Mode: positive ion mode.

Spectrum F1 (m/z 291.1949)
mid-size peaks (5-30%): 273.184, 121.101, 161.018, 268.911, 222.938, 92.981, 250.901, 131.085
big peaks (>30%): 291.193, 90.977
Mass differences fit H2O to 273.184. Low-mass fragments fit 121.101 C9H13+. Formula: undetermined. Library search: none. Retention 24.0 min. CE 25.

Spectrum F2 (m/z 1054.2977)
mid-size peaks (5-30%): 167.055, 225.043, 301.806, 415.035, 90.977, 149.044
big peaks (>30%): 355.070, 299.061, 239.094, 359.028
Reads as siloxane background ion. Retention 23.6 min. CE 25.

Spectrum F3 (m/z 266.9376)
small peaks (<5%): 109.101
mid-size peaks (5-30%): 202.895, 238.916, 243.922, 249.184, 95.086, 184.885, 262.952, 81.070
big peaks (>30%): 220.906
Reads as inorganic or metal-containing ion. This scan alone may not settle the call. The spectrum may be mixed. Retention 23.8 min. CE 25.

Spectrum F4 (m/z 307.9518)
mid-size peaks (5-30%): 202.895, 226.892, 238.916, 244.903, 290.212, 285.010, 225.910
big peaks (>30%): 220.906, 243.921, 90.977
Reads as inorganic or metal-containing ion. The spectrum may be mixed. Retention 23.5 min. CE 25.

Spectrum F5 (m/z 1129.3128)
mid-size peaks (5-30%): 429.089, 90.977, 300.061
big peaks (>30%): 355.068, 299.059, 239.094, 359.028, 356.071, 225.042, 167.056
Reads as siloxane background ion. Retention 24.0 min. CE 25.

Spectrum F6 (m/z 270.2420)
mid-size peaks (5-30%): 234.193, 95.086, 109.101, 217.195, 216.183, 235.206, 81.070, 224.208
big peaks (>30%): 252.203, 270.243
Tentative composition C16H32NO2+. The spectrum may be mixed. Retention 23.4 min. CE 25.

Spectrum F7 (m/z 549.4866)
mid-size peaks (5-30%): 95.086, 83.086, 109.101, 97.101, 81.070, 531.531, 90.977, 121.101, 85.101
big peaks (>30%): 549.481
Candidate ion formulas, none certain: C35H65O4+, score 0.66. Under C35H65O4+: fragments: 121.101 C9H13+, 109.101 C8H13+, 97.101 C7H13+, 95.086 C7H11+, 85.101 C6H13+, 83.086 C6H11+, 81.070 C6H9+. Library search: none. Retention 23.5 min. CE 25.

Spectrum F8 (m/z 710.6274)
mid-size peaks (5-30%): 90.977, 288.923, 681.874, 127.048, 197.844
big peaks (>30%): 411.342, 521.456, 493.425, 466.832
Tentative composition C43H84NO6+. This scan alone may not settle the call. Much of the strong signal is not assigned to this ion. Retention 23.7 min. CE 25.

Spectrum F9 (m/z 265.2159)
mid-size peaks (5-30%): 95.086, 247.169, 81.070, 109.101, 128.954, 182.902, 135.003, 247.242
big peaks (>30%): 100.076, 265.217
Tentative composition C17H29O2+. The spectrum may be mixed. Retention 23.4 min. CE 25.

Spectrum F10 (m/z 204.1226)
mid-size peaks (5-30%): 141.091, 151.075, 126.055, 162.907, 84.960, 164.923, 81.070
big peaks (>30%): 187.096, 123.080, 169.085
Likely formula C9H14O4 ([M+NH4]+, ion C9H18NO4+). Retention 23.3 min. CE 25.
Assigned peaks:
  187.096 = C9H15O4+ loss of NH3
  169.085 = C9H13O3+ loss of H2O + NH3
  151.075 = C9H11O2+ loss of 2 H2O + NH3
  141.091 = C8H13O2+ loss of CH5NO2
  123.080 = C8H11O+ loss of CH7NO3
  81.070 = C6H9+

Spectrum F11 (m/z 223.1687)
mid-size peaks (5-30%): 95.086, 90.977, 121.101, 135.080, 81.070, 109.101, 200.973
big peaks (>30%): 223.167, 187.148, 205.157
Mass differences fit 2 H2O to 187.148. Low-mass fragments fit 135.080 C9H11O+, 121.101 C9H13+, 109.101 C8H13+, 95.086 C7H11+, 81.070 C6H9+. Formula: undetermined. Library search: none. Retention 24.0 min. CE 25.

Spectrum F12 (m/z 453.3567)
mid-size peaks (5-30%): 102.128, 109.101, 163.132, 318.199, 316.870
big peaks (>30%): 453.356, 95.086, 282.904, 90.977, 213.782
Tentative composition C27H49O5+. Retention 23.9 min. CE 25.

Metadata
Source: Homo sapiens
Mass spectrometer: ABI Sciex 6600 TripleTOF
Run details: material: Cultured cells; strain: PLC/PRF/5 (PLC) hepatocellular carcinoma cell line; genotype: wild type; chromatography: HILIC; ACQUITY UPLC BEH Amide (100 x 2.1mm,1.7um)
Data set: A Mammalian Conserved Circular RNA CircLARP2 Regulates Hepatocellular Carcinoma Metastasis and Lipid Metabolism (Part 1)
